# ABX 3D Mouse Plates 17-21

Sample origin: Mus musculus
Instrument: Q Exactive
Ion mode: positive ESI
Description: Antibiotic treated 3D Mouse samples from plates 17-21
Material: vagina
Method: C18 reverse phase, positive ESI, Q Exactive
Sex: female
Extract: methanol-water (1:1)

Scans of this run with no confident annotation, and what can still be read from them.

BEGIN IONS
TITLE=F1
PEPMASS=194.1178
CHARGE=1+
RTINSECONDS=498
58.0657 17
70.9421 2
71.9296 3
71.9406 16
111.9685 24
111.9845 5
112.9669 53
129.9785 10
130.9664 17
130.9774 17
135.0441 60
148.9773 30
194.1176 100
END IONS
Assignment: Tentatively (4-carboxyphenyl)methyl-trimethylazanium, C[N+](C)(C)Cc1ccc(C(=O)O)cc1 (C11H16NO2, [M]+).

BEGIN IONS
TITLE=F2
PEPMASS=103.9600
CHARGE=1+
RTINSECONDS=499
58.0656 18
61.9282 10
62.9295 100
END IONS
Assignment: Likely inorganic or metal-containing ion. Confidence 0.80.

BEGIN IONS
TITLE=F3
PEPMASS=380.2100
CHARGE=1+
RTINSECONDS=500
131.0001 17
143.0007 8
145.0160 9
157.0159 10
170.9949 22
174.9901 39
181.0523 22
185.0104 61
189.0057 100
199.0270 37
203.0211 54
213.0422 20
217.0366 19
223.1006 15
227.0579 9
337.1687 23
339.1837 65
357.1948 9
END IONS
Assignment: Likely metal adduct ion. Confidence 0.87.

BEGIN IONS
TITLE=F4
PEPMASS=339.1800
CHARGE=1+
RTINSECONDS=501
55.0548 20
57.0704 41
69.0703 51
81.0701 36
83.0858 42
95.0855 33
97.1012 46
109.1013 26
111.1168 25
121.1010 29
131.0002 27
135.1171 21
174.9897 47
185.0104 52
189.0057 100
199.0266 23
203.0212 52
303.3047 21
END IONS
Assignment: Unknown.

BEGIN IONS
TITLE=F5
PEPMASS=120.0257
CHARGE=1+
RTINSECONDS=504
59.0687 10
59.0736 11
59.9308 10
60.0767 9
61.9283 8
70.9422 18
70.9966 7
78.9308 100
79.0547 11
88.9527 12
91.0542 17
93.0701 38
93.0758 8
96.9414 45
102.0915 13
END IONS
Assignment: Likely inorganic or metal-containing ion. Confidence 0.80.

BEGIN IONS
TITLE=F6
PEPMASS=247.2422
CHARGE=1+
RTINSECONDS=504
57.0705 6 C4H9+
67.0545 21 C5H7+
69.0702 8 C5H9+
79.0544 10 C6H7+
81.0701 28 C6H9+
93.0700 31 C7H9+
95.0856 32 C7H11+
107.0857 32 C8H11+
109.1011 25 C8H13+
121.1012 51 C9H13+
124.0871 100
135.1168 40 C10H15+
149.1325 32 C11H17+ loss of C7H14
163.1487 22 C12H19+ loss of C6H12
177.1647 6 C13H21+ loss of C5H10
191.1788 6 C14H23+ loss of C4H8
205.1946 8 C15H25+ loss of C3H6
247.2416 87 precursor
END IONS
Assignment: Ion formula C18H31+; adduct and structure open. Confidence 1.00.
Ranked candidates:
- octadeca-7,9,12-trien-6-ol, CCCCCC=CCC=CC=CC(O)CCCCC as [M+H-H2O]+ 16%
- octadeca-9,12,15-trien-8-ol, CCC=CCC=CCC=CC(O)CCCCCCC as [M+H-H2O]+ 8%
- octadeca-3,6,9,12-tetraene, CCC=CCC=CCC=CCC=CCCCCC as [M+H]+ 6%
- other 70%

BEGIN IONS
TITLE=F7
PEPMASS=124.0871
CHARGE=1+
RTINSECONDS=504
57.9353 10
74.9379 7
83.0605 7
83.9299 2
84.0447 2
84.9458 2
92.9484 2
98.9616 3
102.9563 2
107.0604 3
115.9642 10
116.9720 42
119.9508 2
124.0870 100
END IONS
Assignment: Likely inorganic or metal-containing ion. Confidence 0.80.

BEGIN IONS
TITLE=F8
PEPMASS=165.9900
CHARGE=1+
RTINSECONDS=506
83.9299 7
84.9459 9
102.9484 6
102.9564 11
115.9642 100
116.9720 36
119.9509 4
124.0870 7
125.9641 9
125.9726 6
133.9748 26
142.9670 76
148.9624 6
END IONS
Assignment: Likely inorganic or metal-containing ion. Confidence 0.80.

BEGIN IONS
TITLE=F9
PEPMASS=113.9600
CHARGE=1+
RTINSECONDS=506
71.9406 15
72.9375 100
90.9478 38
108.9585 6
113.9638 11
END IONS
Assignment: Likely inorganic or metal-containing ion. Confidence 0.80.

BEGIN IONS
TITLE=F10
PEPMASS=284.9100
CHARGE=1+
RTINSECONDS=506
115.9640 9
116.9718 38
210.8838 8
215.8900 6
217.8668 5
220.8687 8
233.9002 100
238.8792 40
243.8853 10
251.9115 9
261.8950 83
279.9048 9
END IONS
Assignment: Likely inorganic or metal-containing ion. Confidence 0.80.

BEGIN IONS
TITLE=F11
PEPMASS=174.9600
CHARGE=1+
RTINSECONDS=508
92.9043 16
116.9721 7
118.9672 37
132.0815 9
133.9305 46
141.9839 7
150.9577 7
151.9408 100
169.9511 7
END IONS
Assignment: Likely inorganic or metal-containing ion. Confidence 0.80.

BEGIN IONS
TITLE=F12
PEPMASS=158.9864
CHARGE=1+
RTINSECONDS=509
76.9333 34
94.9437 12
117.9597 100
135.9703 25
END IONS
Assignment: Likely inorganic or metal-containing ion. Confidence 0.80.

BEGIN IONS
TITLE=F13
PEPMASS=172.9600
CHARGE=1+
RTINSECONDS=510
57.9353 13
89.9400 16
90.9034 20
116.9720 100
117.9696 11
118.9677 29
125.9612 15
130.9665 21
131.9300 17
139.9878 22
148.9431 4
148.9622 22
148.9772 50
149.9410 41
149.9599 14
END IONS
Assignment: Likely inorganic or metal-containing ion. Confidence 0.80.

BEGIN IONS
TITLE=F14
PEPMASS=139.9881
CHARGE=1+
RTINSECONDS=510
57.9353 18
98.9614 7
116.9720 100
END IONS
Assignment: Likely inorganic or metal-containing ion. Confidence 0.80.

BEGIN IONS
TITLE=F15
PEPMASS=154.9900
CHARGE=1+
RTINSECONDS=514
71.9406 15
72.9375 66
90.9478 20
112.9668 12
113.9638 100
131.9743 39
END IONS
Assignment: Likely inorganic or metal-containing ion. Confidence 0.80.

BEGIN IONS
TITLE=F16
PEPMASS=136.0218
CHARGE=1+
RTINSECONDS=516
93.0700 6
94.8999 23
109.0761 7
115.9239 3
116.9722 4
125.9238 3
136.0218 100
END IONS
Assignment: Likely inorganic or metal-containing ion. This scan alone may not settle the call. Confidence 0.78.

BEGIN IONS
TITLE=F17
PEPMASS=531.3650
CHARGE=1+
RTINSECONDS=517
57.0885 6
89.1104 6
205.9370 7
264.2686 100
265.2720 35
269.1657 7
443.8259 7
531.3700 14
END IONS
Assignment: Ion formula probably C30H52NaO6+. This scan alone may not settle the call. Some main peaks are unassigned, so the spectrum may be mixed.

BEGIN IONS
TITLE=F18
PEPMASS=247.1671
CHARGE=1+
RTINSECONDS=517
57.0705 31 C4H9+
105.9951 6
111.9142 6
124.0872 100 C6H10N3+
158.1546 5
END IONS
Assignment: Ion formula C12H19N6+; adduct and structure open. This scan alone may not settle the call. Confidence 0.96.

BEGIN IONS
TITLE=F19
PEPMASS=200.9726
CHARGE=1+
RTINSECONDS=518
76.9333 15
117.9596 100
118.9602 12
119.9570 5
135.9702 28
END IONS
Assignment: Likely inorganic or metal-containing ion. Confidence 0.80.

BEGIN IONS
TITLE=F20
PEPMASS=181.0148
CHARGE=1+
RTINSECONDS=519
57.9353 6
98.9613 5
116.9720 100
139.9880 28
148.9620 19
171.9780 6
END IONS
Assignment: Likely inorganic or metal-containing ion. Confidence 0.80.

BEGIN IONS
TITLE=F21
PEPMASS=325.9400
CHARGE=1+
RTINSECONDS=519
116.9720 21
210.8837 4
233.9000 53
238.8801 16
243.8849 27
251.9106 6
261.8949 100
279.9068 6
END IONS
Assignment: Likely inorganic or metal-containing ion. Confidence 0.80.

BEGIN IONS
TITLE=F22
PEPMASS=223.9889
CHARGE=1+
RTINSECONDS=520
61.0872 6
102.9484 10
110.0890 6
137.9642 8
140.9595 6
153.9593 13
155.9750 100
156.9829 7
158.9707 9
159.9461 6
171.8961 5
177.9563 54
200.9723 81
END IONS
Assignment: Likely inorganic or metal-containing ion. Confidence 0.80.

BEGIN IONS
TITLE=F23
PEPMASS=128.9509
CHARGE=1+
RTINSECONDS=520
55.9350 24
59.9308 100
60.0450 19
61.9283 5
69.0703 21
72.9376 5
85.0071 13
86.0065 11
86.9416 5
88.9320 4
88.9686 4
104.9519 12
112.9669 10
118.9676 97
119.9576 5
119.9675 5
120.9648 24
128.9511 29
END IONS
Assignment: Likely inorganic or metal-containing ion. Confidence 0.80.

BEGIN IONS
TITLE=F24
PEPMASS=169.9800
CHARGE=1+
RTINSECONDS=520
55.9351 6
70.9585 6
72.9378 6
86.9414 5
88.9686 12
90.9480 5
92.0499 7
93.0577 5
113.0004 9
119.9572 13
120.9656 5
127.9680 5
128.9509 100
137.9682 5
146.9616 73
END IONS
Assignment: Likely inorganic or metal-containing ion. Confidence 0.80.

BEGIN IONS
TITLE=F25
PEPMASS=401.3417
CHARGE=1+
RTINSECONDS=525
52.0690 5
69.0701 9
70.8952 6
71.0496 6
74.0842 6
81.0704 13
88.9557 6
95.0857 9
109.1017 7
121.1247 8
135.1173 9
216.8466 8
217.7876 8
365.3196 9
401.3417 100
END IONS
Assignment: Ion formula C27H45O2+; adduct and structure open.
